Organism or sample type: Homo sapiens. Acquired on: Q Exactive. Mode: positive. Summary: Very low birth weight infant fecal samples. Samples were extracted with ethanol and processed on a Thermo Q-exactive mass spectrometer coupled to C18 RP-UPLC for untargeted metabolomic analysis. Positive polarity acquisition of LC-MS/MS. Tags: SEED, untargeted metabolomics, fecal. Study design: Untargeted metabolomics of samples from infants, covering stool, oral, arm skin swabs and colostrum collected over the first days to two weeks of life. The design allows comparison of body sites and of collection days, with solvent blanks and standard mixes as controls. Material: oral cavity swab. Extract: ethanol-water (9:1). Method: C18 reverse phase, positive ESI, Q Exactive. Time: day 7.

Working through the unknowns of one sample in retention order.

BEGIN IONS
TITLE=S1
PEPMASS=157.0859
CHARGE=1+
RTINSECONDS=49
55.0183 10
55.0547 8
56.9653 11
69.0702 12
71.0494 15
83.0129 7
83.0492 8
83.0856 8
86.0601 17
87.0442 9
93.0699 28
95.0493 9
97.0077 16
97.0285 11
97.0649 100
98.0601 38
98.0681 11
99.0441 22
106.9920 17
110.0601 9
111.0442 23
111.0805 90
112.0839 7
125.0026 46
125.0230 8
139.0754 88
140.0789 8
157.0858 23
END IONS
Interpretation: Ion C8H13O3+, likely [M+H]+ of C8H12O3; structure open. Estimated probability 0.86.
Peak assignments: m/z 55.0183 C3H3O+; m/z 55.0547 C4H7+; m/z 69.0702 C5H9+ loss of C3H4O3; m/z 71.0494 C4H7O+ loss of C4H6O2; m/z 83.0129 C4H3O2+ loss of C4H10O; m/z 83.0492 C5H7O+ loss of C3H6O2; m/z 83.0856 C6H11+ loss of C2H2O3; m/z 87.0442 C4H7O2+ loss of C4H6O; m/z 93.0699 C7H9+ loss of CH2O2 + H2O; m/z 95.0493 C6H7O+ loss of C2H6O2; m/z 97.0285 C5H5O2+ loss of C3H8O; m/z 97.0649 C6H9O+ loss of C2H4O2; m/z 99.0441 C5H7O2+ loss of C3H6O; m/z 111.0442 C6H7O2+ loss of C2H6O; m/z 111.0805 C7H11O+ loss of CH2O2; m/z 139.0754 C8H11O2+ loss of H2O; m/z 157.0858 precursor
Chance of each structure for C8H12O3 [M+H]+: 6-(2-oxopropyl)oxan-2-one, CC(=O)CC1CCCC(=O)O1: 0.14; 5-butanoyloxolan-2-one, CCCC(=O)C1CCC(=O)O1: 0.08; 3-(3-oxobutyl)oxolan-2-one, CC(=O)CCC1CCOC1=O: 0.04; not listed: 0.74

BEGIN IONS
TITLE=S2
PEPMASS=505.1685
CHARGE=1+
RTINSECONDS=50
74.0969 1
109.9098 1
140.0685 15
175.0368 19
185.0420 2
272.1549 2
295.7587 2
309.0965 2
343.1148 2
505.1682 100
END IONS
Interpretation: Ion C23H30NaO11+, likely [M+Na]+ of C23H30O11; structure open. Estimated probability 0.86.
Peak assignments: m/z 175.0368 C8H8NaO3+; m/z 185.0420 C6H10NaO5+; m/z 343.1148 C17H20NaO6+; m/z 505.1682 precursor
Chance of each structure for C23H30O11 [M+Na]+: COc1cc(C(CO)C(O)c2ccc(OC3OC(CO)C(O)C(O)C3O)c(OC)c2)ccc1O: 0.15; not listed: 0.85

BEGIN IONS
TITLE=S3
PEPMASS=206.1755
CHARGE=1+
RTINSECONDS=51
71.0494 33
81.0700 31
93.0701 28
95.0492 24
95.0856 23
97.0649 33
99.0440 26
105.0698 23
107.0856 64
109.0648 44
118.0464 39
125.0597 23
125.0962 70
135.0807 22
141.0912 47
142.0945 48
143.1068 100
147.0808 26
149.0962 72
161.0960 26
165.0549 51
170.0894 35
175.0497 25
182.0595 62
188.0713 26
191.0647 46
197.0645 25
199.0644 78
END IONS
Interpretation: Ion C10H24NO3+, likely [M+NH4]+ of C10H20O3; structure open. Much of the strong signal is not assigned to this ion.

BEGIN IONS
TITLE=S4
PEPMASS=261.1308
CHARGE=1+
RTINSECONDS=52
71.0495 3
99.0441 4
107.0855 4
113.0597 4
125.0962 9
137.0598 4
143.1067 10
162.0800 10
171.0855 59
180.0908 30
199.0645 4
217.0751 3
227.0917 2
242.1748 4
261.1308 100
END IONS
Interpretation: Ion formula C10H22NaO6+; adduct and structure open. This ion alone may not settle the call.

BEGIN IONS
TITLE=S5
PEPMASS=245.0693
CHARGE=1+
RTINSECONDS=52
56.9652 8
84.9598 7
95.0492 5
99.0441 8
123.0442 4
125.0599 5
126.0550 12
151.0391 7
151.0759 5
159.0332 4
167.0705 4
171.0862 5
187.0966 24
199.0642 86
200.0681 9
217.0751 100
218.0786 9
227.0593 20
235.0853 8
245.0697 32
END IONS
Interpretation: Neutral losses: H2O to 227.0593, CO to 217.0751, CH2O2 to 199.0642.

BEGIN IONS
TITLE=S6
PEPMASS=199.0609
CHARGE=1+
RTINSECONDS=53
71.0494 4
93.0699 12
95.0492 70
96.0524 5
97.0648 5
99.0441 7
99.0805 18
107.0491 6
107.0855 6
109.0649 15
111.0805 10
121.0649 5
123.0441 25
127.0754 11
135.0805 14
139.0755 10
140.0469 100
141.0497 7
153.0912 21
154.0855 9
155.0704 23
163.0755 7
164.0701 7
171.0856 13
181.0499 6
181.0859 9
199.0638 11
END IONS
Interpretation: Tentatively Syringic acid, COc1cc(C(=O)O)cc(OC)c1O or a related isomer (C9H10O5, [M+H]+). Class: Benzene and substituted derivatives. Estimated probability 0.53.
Peak assignments: m/z 71.0494 C4H7O+; m/z 93.0699 C7H9+; m/z 95.0492 C6H7O+; m/z 97.0648 C6H9O+; m/z 99.0441 C5H7O2+; m/z 99.0805 C6H11O+ loss of C3O4; m/z 107.0491 C7H7O+ loss of C2H4O4; m/z 109.0649 C7H9O+ loss of C2H2O4; m/z 111.0805 C7H11O+ loss of C2O4; m/z 121.0649 C8H9O+ loss of CH2O4; m/z 123.0441 C7H7O2+ loss of C2H4O3; m/z 127.0754 C7H11O2+ loss of C2O3; m/z 140.0469 C7H8O3+•; m/z 155.0704 C8H11O3+ loss of CO2; m/z 181.0499 C9H9O4+ loss of H2O
Chance of each structure for C9H10O5 [M+H]+: Syringic acid, COc1cc(C(=O)O)cc(OC)c1O: 0.26; 3-Hydroxy-4,5-dimethoxybenzoic acid, COc1cc(C(=O)O)cc(O)c1OC: 0.16; not listed: 0.58

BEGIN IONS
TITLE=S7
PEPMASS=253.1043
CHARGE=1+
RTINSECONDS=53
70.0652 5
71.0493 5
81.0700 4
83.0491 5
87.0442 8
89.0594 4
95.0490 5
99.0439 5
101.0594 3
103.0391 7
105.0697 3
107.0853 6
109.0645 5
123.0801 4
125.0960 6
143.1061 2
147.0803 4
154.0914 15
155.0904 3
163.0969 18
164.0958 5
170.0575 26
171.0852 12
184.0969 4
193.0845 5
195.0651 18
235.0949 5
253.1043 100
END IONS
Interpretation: Neutral losses: H2O to 235.0949. Small ions: 107.0853 C8H11+, 103.0391 C4H7O3+, 89.0594 C4H9O2+, 87.0442 C4H7O2+, 81.0700 C6H9+, 70.0652 C4H8N+. Ranked ion formulas (unconfirmed): C7H18N4O4P+ 0.20.

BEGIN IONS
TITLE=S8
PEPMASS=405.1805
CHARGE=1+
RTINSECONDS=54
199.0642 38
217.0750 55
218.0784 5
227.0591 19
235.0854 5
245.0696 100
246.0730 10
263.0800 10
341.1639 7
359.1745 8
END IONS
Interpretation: Ranked ion formulas (unconfirmed): C16H29N4O6S+ 0.14.

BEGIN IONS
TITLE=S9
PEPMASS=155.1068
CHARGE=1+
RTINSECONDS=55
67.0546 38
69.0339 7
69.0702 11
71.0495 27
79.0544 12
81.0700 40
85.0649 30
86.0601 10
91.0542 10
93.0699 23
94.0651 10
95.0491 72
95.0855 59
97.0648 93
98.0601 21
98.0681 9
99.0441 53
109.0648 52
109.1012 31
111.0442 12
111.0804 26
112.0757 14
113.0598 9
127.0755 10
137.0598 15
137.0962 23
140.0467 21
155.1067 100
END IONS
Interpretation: Ion C9H15O2+, likely [M+H]+ of C9H14O2; structure open. Estimated probability 0.81.
Peak assignments: m/z 67.0546 C5H7+ loss of C4H8O2; m/z 69.0339 C4H5O+ loss of C5H10O; m/z 69.0702 C5H9+ loss of C4H6O2; m/z 71.0495 C4H7O+ loss of C5H8O; m/z 79.0544 C6H7+ loss of C3H8O2; m/z 81.0700 C6H9+ loss of C3H6O2; m/z 85.0649 C5H9O+ loss of C4H6O; m/z 91.0542 C7H7+ loss of C2H8O2; m/z 93.0699 C7H9+ loss of C2H6O2; m/z 95.0491 C6H7O+ loss of C3H8O; m/z 95.0855 C7H11+ loss of C2H4O2; m/z 97.0648 C6H9O+ loss of C3H6O; m/z 99.0441 C5H7O2+ loss of C4H8; m/z 109.0648 C7H9O+ loss of C2H6O; m/z 109.1012 C8H13+ loss of CH2O2; m/z 111.0442 C6H7O2+ loss of C3H8; m/z 111.0804 C7H11O+ loss of C2H4O; m/z 113.0598 C6H9O2+ loss of C3H6; m/z 127.0755 C7H11O2+ loss of C2H4; m/z 137.0962 C9H13O+ loss of H2O; m/z 155.1067 precursor

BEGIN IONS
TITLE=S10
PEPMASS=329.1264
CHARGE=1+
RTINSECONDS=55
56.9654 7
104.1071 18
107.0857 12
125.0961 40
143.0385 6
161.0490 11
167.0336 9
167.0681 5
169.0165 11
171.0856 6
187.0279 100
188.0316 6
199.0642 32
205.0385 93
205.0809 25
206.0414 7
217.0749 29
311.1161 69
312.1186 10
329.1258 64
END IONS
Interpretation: Neutral losses: H2O to 311.1161. Small ions: 107.0857 C8H11+, 104.1071 C5H14NO+.

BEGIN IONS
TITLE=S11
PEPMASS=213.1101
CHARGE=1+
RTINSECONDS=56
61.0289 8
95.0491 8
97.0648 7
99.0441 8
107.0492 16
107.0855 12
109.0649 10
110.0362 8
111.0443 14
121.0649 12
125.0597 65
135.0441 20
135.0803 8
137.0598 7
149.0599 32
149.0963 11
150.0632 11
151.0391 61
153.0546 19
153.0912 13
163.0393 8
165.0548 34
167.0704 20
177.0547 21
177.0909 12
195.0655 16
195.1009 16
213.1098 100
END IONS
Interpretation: Best ion formula, uncertain: C9H18NaO4+. The call may need more than this one scan.

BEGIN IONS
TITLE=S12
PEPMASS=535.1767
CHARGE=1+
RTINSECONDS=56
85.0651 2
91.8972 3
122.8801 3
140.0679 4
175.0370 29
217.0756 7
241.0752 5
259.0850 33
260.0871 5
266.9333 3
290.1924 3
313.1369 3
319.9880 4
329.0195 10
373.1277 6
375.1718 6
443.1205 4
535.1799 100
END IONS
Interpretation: Ion C25H26F3N4O6+, likely [M+H]+ of C25H25F3N4O6; structure open. A better scan would help confirm this. Estimated probability 0.76.
Peak assignments: m/z 85.0651 C5H9O+; m/z 140.0679 C5H9F3N+; m/z 373.1277 C19H16F3N4O+; m/z 443.1205 C23H18F3N2O4+ loss of C2H8N2O2; m/z 535.1799 precursor
Chance of each structure for C25H25F3N4O6 [M+H]+: O=[N+]([O-])c1cn2c(n1)OC(COc1ccc(N3CCC(OCc4ccc(OC(F)(F)F)cc4)CC3)cc1)C2: 0.45; not listed: 0.55

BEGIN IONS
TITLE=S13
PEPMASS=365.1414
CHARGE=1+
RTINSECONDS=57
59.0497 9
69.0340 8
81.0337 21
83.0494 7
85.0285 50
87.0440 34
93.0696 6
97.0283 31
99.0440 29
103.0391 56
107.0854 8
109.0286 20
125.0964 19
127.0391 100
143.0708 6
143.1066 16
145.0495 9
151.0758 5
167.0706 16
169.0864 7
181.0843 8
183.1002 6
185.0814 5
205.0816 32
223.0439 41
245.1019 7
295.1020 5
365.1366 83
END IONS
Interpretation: Small ions: 143.0708 C7H11O3+, 107.0854 C8H11+, 103.0391 C4H7O3+, 93.0696 C7H9+, 87.0440 C4H7O2+, 85.0285 C4H5O2+, 69.0340 C4H5O+, 59.0497 C3H7O+. Ranked ion formulas (unconfirmed): C13H26NaO10+ 0.12.

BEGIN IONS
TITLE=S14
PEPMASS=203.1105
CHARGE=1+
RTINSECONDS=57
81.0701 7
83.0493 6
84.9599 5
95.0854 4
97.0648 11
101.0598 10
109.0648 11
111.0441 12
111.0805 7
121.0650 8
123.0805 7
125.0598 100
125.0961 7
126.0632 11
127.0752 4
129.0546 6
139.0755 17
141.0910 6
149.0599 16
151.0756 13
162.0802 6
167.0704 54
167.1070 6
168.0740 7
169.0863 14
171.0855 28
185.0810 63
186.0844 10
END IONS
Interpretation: Ion formula C9H16NO4+; adduct and structure open. What was isolated is the M+1 isotope of that ion. Estimated probability 0.94.

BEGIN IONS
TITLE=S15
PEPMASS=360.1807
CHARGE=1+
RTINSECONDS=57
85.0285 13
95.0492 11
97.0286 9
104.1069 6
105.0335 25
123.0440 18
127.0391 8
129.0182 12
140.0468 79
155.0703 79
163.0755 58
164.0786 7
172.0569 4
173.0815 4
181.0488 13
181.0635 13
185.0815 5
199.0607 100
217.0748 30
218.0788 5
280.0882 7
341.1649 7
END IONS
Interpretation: Best ion formula, uncertain: C20H26NO5+. Estimated probability 0.81.
Peak assignments: m/z 85.0285 C4H5O2+; m/z 95.0492 C6H7O+; m/z 97.0286 C5H5O2+; m/z 105.0335 C7H5O+; m/z 123.0440 C7H7O2+; m/z 127.0391 C6H7O3+; m/z 129.0182 C5H5O4+; m/z 140.0468 C7H8O3+•; m/z 155.0703 C8H11O3+; m/z 163.0755 C10H11O2+; m/z 173.0815 C8H13O4+; m/z 181.0488 C9H9O4+; m/z 185.0815 C9H13O4+; m/z 199.0607 C9H11O5+
Chance of each structure for C20H22O5 [M+NH4]+: Di(propylene glycol) dibenzoate, CC(COCC(C)OC(=O)c1ccccc1)OC(=O)c1ccccc1: 0.30; 2-(2-benzoyloxypropoxy)propyl benzoate, CC(COC(=O)c1ccccc1)OCC(C)OC(=O)c1ccccc1: 0.10; 3-(3-benzoyloxypropoxy)propyl benzoate, O=C(OCCCOCCCOC(=O)c1ccccc1)c1ccccc1: 0.09; 2-(1-benzoyloxypropan-2-yloxy)propyl benzoate, CC(COC(=O)c1ccccc1)OC(C)COC(=O)c1ccccc1: 0.04; not listed: 0.47

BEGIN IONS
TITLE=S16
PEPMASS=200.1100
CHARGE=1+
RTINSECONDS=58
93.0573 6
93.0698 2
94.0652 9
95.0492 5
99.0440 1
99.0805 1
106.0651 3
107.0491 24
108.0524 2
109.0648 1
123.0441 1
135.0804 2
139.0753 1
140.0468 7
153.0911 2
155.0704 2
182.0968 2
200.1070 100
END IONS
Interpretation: Ranked ion formulas (unconfirmed): C10H18NOS+ 0.77. Under C10H18NOS+: fragments: 109.0648 C7H9O+, 107.0491 C7H7O+, 106.0651 C7H8N+, 99.0805 C6H11O+, 95.0492 C6H7O+, 94.0652 C6H8N+, 93.0698 C7H9+.

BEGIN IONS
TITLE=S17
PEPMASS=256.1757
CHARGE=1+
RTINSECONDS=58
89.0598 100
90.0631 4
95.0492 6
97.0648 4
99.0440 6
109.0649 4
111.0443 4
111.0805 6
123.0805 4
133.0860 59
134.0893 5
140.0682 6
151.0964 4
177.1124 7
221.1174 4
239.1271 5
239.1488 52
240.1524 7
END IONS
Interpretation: Likely pentaethylene glycol, OCCOCCOCCOCCOCCO (C10H22O6, [M+NH4]+). Class: Organooxygen compounds. Estimated probability 0.87.
Peak assignments: m/z 89.0598 C4H9O2+; m/z 95.0492 C6H7O+; m/z 97.0648 C6H9O+; m/z 99.0440 C5H7O2+; m/z 109.0649 C7H9O+; m/z 111.0443 C6H7O2+; m/z 111.0805 C7H11O+; m/z 151.0964 C6H15O4+; m/z 177.1124 C8H17O4+ loss of C2H9NO2; m/z 239.1488 C10H23O6+ loss of NH3
Chance of each structure for C10H22O6 [M+NH4]+: pentaethylene glycol, OCCOCCOCCOCCOCCO: 0.87; not listed: 0.13

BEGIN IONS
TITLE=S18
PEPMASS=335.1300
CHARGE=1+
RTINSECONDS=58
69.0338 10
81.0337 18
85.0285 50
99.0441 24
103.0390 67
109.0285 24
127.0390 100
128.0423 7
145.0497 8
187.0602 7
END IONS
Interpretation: Small ions: 103.0390 C4H7O3+, 85.0285 C4H5O2+.

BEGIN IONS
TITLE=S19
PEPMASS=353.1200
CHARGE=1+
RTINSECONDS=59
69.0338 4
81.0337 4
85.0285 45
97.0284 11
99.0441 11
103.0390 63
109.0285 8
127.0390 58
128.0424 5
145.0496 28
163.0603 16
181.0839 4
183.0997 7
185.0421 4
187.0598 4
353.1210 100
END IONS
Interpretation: Ion C15H22NaO8+, likely [M+Na]+ of C15H22O8; structure open. A better scan would help confirm this. Estimated probability 0.88.
Peak assignments: m/z 69.0338 C4H5O+; m/z 81.0337 C5H5O+; m/z 85.0285 C4H5O2+; m/z 97.0284 C5H5O2+; m/z 99.0441 C5H7O2+; m/z 103.0390 C4H7O3+; m/z 109.0285 C6H5O2+; m/z 127.0390 C6H7O3+; m/z 145.0496 C6H9O4+; m/z 163.0603 C6H11O5+; m/z 181.0839 C8H14NaO3+; m/z 183.0997 C8H16NaO3+; m/z 185.0421 C6H10NaO5+; m/z 187.0598 C8H11O5+; m/z 353.1210 precursor
